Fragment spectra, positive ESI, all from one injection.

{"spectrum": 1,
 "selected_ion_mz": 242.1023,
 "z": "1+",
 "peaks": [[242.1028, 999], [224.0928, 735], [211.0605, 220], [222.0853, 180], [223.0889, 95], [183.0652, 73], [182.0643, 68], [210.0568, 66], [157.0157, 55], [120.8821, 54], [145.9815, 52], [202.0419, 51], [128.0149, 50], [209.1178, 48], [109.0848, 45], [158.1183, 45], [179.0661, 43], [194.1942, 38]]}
Neutral losses: H2O to 224.0928, CH5N to 211.0605. Ranked ion formulas (unconfirmed): C11H16NO5+ 0.87. The first would be C11H15NO5 as [M+H]+. Under C11H16NO5+: peaks explained: 224.0928 C11H14NO4+, 211.0605 C10H11O5+, 183.0652 C9H11O4+, 158.1183 C8H16NO2+. Retention time: 6.5 min.

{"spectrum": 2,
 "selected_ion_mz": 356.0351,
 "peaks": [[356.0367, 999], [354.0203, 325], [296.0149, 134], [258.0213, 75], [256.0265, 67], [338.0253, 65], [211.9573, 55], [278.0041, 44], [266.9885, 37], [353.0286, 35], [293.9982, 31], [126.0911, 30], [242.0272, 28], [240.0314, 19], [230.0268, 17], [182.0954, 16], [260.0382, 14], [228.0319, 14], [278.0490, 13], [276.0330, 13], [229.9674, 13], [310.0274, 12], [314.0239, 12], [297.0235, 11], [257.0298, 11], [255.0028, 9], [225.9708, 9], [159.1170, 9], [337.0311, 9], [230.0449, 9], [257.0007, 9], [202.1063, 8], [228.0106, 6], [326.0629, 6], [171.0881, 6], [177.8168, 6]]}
Neutral losses: H2O to 338.0253, C2H4O2 to 296.0149. Ranked ion formulas (unconfirmed): C15H15ClNO5S+ 0.32. Retention time: 6.6 min.

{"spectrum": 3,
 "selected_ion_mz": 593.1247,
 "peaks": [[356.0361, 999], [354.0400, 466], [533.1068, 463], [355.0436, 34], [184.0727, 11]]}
Neutral losses: C2H4O2 to 533.1068. Ranked ion formulas (unconfirmed): C28H26NaO13+ 0.12. Retention time: 6.7 min.

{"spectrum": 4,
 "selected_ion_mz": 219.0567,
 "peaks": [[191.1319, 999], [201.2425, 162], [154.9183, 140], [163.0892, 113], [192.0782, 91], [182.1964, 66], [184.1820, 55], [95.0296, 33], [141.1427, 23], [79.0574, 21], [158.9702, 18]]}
Best ion formula, uncertain: C13H12ClO+. A better scan would help confirm this. Some main peaks are unassigned, so the spectrum may be mixed. Retention time: 6.8 min.

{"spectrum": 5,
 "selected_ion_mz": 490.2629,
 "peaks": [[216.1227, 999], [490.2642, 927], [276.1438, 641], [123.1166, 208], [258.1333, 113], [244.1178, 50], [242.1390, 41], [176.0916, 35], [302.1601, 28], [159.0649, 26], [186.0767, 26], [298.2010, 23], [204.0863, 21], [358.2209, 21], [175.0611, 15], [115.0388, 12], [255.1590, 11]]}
Ranked ion formulas (unconfirmed): C23H40NO10+ 0.61. Under C23H40NO10+: main product ions: 276.1438 C12H22NO6+, 258.1333 C12H20NO5+, 244.1178 C11H18NO5+, 242.1390 C12H20NO4+, 216.1227 C10H18NO4+, 123.1166 C9H15+. Retention time: 6.8 min.

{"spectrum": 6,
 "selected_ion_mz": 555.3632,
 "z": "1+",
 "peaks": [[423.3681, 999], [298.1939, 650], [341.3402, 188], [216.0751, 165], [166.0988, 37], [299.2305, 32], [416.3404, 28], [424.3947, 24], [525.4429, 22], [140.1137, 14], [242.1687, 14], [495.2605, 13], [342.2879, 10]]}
Ranked ion formulas (unconfirmed): C29H51N2O8+ 0.15. Retention time: 7.0 min.

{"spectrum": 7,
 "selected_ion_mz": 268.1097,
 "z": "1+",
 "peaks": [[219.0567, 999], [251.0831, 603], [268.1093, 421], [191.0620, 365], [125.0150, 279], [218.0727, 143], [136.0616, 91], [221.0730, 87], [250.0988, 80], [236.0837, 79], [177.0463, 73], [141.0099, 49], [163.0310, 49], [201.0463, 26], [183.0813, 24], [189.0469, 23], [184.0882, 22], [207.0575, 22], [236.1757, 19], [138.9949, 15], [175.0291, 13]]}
C14H19ClNO2+; most likely C14H18ClNO2 as [M+H]+. No structure assigned. Likely class: Benzene and substituted derivatives. Estimated probability 0.90. Retention time: 7.0 min.
Annotated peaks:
  125.0150 = C7H6Cl+
  141.0099 = C7H6ClO+
  163.0310 = C10H8Cl+
  177.0463 = C11H10Cl+ (loss of C3H9NO2)
  191.0620 = C12H12Cl+ (loss of C2H7NO2)
  218.0727 = C13H13ClN+ (loss of CH6O2)
  219.0567 = C13H12ClO+ (loss of CH7NO)
  221.0730 = C13H14ClO+ (loss of CH5NO)
  236.0837 = C13H15ClNO+ (loss of CH4O)
  250.0988 = C14H17ClNO+ (loss of H2O)
  251.0831 = C14H16ClO2+ (loss of NH3)
  268.1093 = C14H19ClNO2+ precursor

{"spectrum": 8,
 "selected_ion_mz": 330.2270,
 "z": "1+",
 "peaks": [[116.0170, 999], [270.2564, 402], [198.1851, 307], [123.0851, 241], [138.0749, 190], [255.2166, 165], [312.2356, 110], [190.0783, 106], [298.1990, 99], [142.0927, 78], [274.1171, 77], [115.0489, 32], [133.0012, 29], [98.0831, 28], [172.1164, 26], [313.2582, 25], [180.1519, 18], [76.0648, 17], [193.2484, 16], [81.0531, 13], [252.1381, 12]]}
Best ion formula, uncertain: C17H32NO5+. Some main peaks are unassigned, so the spectrum may be mixed. Retention time: 7.1 min.

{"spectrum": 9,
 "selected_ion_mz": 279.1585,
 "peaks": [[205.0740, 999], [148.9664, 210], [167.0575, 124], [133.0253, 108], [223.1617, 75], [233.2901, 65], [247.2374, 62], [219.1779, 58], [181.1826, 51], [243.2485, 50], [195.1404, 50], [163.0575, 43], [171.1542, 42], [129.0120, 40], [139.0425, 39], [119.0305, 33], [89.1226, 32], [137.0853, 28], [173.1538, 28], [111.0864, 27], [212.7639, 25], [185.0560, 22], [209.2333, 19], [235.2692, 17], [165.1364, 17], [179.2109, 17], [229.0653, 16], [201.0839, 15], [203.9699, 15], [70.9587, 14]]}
The ion is C16H23O4+. A better scan would help confirm this. Some main peaks are unassigned, so the spectrum may be mixed. Retention time: 7.2 min.

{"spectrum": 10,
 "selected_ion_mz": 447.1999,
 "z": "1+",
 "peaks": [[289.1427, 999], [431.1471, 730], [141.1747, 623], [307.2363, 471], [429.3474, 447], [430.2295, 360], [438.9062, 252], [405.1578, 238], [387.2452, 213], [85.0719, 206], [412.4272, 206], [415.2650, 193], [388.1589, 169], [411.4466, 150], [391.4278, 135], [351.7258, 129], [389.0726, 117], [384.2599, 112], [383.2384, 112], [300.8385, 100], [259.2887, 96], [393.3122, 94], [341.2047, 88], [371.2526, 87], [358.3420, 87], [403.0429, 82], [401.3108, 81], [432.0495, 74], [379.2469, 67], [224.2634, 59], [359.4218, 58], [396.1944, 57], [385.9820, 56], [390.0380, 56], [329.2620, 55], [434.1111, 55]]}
Best ion formula, uncertain: C24H31O8+. Some main peaks are unassigned, so the spectrum may be mixed. Retention time: 7.2 min.

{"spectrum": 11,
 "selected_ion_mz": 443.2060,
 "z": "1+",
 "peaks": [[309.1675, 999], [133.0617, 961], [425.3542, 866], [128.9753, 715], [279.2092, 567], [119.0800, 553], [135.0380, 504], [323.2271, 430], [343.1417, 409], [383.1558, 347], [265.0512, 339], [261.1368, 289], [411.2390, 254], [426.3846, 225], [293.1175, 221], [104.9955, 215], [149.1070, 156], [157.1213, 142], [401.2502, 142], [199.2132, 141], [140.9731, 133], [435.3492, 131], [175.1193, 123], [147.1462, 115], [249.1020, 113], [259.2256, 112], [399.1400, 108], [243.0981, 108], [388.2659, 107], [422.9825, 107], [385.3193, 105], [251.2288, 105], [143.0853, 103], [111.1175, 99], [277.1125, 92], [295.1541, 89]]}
Best ion formula, uncertain: C25H31O7+. A better scan would help confirm this. Some main peaks are unassigned, so the spectrum may be mixed. Retention time: 7.3 min.

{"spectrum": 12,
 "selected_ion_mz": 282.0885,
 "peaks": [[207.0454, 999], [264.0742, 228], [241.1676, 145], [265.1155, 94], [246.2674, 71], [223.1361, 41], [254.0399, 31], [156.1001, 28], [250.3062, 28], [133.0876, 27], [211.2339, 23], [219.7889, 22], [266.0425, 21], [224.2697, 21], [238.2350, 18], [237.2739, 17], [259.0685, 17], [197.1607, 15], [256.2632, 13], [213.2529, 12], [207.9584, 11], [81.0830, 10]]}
Best ion formula, uncertain: C14H17ClNO3+. A better scan would help confirm this. Estimated probability 0.69. Retention time: 7.5 min.
Annotated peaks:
  207.0454 = C11H10ClNO+•

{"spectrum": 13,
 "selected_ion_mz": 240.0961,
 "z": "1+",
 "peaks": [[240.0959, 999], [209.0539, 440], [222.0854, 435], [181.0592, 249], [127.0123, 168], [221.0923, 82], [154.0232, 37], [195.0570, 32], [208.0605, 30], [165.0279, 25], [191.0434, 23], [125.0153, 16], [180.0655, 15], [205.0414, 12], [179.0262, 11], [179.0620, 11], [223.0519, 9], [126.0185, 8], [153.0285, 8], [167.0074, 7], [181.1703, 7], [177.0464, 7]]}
Neutral losses: H2O to 222.0854, CH5N to 209.0539. Retention time: 7.5 min.

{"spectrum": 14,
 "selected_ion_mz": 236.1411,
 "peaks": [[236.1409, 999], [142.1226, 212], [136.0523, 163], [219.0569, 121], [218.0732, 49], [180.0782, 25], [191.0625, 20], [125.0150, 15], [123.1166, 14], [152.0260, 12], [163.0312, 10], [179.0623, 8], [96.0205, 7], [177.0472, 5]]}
Neutral losses: C4H8 to 180.0782. By mass alone: 123.1166 C9H15+. Retention time: 7.5 min.

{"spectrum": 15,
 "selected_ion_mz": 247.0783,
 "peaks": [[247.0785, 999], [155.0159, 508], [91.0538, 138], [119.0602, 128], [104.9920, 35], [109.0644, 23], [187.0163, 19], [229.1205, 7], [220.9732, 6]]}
Likely 1-methyl-4-(4-methylphenyl)sulfonylbenzene, Cc1ccc(S(=O)(=O)c2ccc(C)cc2)cc1 (C14H14O2S, [M+H]+). Estimated probability 0.75. Retention time: 7.6 min.
Candidates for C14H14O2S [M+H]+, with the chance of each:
  1-methyl-4-(4-methylphenyl)sulfonylbenzene, Cc1ccc(S(=O)(=O)c2ccc(C)cc2)cc1 (0.75)
  not listed (0.25)
Annotated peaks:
  91.0538 = C7H7+
  109.0644 = C7H9O+
  155.0159 = C7H7O2S+ (loss of C7H8)
  247.0785 = C14H15O2S+ precursor

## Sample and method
Organism or sample type: Papio anubis
Mass spectrometer: LTQ Orbitrap Velos (Thermo Scientific)
Sample: material: fetal cardiac tissue
Study: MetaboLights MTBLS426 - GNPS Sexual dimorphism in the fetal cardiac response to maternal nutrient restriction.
